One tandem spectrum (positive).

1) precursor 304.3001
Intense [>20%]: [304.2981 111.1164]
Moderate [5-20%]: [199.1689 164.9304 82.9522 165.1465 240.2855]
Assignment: Tentative composition C21H38N+.
Fragment ions: m/z 111.1164 C8H15+ | m/z 304.2981 precursor

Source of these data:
Organism or sample type: Homo sapiens
Acquired on: Thermo Q Exactive Orbitrap
Strain: CWR22res
Genotype: THEM6 overexpression
Extract: butanol-methanol 1:1
Material: prostate cancer cells
Run details: condition: CWR22res_T6_OE; chromatography: Reversed phase; Acquity CSH C18 (100 x 2.1mm, 1.7um)
Dataset: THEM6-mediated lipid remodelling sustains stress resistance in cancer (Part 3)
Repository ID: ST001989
